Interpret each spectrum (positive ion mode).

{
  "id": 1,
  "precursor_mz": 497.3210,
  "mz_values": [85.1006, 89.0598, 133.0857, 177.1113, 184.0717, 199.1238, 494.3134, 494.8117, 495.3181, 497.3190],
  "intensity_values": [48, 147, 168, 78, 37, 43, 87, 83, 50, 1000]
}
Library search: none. No confident formula. By mass alone: 133.0857 C6H13O3+, 89.0598 C4H9O2+, 85.1006 C6H13+. Commonly read as 133.0857 (polyethylene glycol unit), 89.0598 (polyethylene glycol unit), though other structures fit. Retention 378 s.

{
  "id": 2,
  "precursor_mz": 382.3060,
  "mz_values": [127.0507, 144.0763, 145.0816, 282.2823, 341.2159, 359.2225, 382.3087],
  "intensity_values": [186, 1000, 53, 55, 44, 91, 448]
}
Tentative composition C21H40N3O3+. This scan alone may not settle the call. Retention 359 s.
Peaks: 127.0507 C5H7N2O2+; 144.0763 C5H10N3O2+; 382.3087 C21H40N3O3+ precursor

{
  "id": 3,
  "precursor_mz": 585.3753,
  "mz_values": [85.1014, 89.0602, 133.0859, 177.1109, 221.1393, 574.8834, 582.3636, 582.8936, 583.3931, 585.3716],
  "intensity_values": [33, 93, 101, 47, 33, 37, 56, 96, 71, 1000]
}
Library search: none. No confident formula. By mass alone: 133.0859 C6H13O3+, 89.0602 C4H9O2+, 85.1014 C6H13+. Commonly read as 133.0859 (polyethylene glycol unit), 89.0602 (polyethylene glycol unit), though other structures fit. Retention 373 s.

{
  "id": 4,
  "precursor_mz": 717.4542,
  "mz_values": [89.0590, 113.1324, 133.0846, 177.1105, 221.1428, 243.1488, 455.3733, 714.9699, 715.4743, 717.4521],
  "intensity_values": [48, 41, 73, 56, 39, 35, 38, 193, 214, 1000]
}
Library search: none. No confident formula. By mass alone: 113.1324 C8H17+, 89.0590 C4H9O2+. Commonly read as 89.0590 (polyethylene glycol unit), though other structures fit. Retention 371 s.

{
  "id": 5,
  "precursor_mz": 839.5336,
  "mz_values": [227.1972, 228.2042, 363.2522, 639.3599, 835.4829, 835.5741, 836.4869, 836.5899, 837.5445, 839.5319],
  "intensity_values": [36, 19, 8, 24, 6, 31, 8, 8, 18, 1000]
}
Tentative composition C40H80NaO16+. Another ion of the same compound would help confirm this. Retention 364 s.

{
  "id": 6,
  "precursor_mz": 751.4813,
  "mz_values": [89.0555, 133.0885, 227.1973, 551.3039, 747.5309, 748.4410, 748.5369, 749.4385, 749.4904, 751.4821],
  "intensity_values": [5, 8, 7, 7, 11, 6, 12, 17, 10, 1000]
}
Tentative composition C36H72NaO14+. This scan alone may not settle the call. Retention 364 s.

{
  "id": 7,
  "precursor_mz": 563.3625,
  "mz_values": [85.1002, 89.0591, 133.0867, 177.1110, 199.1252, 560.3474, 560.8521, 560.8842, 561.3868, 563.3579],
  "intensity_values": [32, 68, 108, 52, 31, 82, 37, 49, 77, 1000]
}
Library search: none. No confident formula. By mass alone: 89.0591 C4H9O2+. Commonly read as 89.0591 (polyethylene glycol unit), though other structures fit. Retention 376 s.

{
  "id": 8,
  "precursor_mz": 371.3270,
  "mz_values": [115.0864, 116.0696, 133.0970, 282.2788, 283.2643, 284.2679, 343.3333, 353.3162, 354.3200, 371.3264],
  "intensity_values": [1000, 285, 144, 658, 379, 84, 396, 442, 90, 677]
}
Tentative composition C21H43N2O3+. This scan alone may not settle the call. Retention 376 s.
Peaks: 115.0864 C5H11N2O+; 116.0696 C5H10NO2+; 133.0970 C5H13N2O2+; 282.2788 C18H36NO+; 353.3162 C21H41N2O2+; 371.3264 C21H43N2O3+ precursor

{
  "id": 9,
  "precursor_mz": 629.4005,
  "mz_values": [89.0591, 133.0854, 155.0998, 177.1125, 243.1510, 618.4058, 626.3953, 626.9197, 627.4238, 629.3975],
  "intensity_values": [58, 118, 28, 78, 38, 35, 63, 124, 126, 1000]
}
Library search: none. No confident formula. By mass alone: 89.0591 C4H9O2+. Commonly read as 89.0591 (polyethylene glycol unit), though other structures fit. Retention 373 s.

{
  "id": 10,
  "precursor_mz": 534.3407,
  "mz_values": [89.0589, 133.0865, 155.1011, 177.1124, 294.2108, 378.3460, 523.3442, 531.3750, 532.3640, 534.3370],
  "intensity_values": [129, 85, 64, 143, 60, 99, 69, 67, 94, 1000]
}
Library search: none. No confident formula. By mass alone: 89.0589 C4H9O2+. Commonly read as 89.0589 (polyethylene glycol unit), though other structures fit. Retention 361 s.

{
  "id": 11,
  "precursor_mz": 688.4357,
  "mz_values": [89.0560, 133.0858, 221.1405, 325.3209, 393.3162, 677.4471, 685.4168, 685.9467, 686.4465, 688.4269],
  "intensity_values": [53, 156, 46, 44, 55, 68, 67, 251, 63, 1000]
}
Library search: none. No confident formula. By mass alone: 133.0858 C6H13O3+. Commonly read as 133.0858 (polyethylene glycol unit), though other structures fit. Retention 358 s.

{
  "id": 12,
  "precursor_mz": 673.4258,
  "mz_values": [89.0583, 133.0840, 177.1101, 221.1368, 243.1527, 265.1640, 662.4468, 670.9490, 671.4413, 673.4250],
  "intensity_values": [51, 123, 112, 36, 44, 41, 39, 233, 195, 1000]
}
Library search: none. No confident formula. Retention 370 s.

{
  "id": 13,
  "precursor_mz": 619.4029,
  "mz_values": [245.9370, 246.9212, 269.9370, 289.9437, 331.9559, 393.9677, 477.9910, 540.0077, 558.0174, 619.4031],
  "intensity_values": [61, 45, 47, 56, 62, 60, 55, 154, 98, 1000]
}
Tentative composition C30H60NaO11+. This scan alone may not settle the call. Retention 366 s.

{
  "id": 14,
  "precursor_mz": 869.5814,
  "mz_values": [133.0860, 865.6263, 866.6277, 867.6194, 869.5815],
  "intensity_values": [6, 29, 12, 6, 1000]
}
Tentative composition C42H86NaO16+. Another ion of the same compound would help confirm this. Retention 380 s.

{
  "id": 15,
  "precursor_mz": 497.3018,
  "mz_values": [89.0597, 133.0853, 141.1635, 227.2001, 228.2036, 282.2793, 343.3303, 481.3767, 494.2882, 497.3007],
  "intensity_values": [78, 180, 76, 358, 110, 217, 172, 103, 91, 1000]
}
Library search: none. No confident formula. By mass alone: 141.1635 C10H21+, 89.0597 C4H9O2+. Commonly read as 89.0597 (polyethylene glycol unit), though other structures fit. Retention 363 s.

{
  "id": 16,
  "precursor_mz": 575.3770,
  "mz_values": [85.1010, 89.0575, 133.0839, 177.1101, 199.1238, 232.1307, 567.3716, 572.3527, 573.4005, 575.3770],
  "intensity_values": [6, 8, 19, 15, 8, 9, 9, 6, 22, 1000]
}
Tentative composition C28H56NaO10+. This scan alone may not settle the call. Retention 366 s.

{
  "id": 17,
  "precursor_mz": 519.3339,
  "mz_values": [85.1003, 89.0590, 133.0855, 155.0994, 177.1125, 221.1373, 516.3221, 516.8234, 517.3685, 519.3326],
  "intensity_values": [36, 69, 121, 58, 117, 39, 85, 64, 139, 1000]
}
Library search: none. No confident formula. By mass alone: 133.0855 C6H13O3+, 89.0590 C4H9O2+, 85.1003 C6H13+. Commonly read as 133.0855 (polyethylene glycol unit), 89.0590 (polyethylene glycol unit), though other structures fit. Retention 378 s.

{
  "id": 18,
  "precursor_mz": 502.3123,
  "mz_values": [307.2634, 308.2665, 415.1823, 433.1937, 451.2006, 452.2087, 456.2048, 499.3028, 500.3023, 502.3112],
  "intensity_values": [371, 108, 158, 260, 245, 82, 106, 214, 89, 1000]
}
Tentative composition C27H45NNaO6+. This scan alone may not settle the call. Retention 355 s.

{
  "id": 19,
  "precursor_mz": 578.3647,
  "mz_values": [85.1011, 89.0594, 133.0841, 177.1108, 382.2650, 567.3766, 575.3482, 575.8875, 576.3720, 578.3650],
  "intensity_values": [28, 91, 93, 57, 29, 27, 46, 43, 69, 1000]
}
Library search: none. No confident formula. By mass alone: 89.0594 C4H9O2+, 85.1011 C6H13+. Commonly read as 89.0594 (polyethylene glycol unit), though other structures fit. Retention 360 s.

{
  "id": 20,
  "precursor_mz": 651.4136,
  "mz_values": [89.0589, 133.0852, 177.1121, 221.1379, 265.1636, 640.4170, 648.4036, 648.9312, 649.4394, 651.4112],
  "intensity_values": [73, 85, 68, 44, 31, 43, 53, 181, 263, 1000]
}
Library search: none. No confident formula. By mass alone: 89.0589 C4H9O2+. Commonly read as 89.0589 (polyethylene glycol unit), though other structures fit. Retention 373 s.

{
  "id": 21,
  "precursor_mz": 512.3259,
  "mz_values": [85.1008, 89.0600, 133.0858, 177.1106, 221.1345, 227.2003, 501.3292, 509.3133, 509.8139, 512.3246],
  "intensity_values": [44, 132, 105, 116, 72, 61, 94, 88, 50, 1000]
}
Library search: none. No confident formula. By mass alone: 133.0858 C6H13O3+, 89.0600 C4H9O2+, 85.1008 C6H13+. Commonly read as 133.0858 (polyethylene glycol unit), 89.0600 (polyethylene glycol unit), though other structures fit. Retention 362 s.

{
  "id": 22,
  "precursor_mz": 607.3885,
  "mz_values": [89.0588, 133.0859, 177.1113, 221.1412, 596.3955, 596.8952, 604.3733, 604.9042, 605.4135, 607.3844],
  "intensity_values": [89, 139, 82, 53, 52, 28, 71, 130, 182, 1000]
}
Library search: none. No confident formula. By mass alone: 133.0859 C6H13O3+, 89.0588 C4H9O2+. Commonly read as 133.0859 (polyethylene glycol unit), 89.0588 (polyethylene glycol unit), though other structures fit. Retention 373 s.

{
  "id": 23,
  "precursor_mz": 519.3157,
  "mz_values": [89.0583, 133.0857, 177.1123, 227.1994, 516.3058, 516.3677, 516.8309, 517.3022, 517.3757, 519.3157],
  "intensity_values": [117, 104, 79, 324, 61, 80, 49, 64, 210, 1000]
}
Tentative composition C26H47O10+. Retention 362 s.

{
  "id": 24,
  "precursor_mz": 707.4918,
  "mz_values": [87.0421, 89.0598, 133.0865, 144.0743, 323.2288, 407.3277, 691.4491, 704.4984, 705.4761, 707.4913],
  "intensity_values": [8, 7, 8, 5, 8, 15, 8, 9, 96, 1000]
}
Tentative composition C46H69NaO2P+. This scan alone may not settle the call. Retention 379 s.

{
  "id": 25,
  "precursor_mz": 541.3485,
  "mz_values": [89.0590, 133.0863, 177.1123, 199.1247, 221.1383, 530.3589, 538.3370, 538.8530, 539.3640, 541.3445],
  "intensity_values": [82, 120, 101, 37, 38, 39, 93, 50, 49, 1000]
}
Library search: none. No confident formula. By mass alone: 133.0863 C6H13O3+, 89.0590 C4H9O2+. Commonly read as 133.0863 (polyethylene glycol unit), 89.0590 (polyethylene glycol unit), though other structures fit. Retention 376 s.

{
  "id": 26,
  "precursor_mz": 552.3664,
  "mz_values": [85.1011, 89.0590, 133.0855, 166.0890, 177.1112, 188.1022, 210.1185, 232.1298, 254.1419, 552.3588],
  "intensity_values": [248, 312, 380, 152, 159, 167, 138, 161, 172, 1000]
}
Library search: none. No confident formula. By mass alone: 133.0855 C6H13O3+, 89.0590 C4H9O2+, 85.1011 C6H13+. Commonly read as 133.0855 (polyethylene glycol unit), 89.0590 (polyethylene glycol unit), though other structures fit. Retention 376 s.

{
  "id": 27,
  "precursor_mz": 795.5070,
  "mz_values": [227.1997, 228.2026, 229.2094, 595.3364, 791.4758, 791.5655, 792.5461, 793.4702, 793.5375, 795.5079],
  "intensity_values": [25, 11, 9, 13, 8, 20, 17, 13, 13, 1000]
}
Ion formula C38H76NaO15+; adduct and structure open. Another ion of the same compound would help confirm this. Retention 364 s.

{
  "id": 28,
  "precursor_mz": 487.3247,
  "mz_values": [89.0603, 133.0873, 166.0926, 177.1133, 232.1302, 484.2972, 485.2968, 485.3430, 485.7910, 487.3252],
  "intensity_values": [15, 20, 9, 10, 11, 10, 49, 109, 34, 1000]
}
Tentative composition C24H48NaO8+. Another ion of the same compound would help confirm this. Retention 370 s.

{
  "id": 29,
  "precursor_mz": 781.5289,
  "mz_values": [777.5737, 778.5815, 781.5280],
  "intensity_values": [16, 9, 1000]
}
Tentative composition C38H78NaO14+. Another ion of the same compound would help confirm this. Retention 381 s.

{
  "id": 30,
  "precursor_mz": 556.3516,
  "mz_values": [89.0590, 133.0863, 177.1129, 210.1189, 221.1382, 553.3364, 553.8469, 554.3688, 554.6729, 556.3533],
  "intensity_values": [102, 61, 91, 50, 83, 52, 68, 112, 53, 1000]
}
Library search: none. No confident formula. By mass alone: 133.0863 C6H13O3+, 89.0590 C4H9O2+. Commonly read as 133.0863 (polyethylene glycol unit), 89.0590 (polyethylene glycol unit), though other structures fit. Retention 360 s.
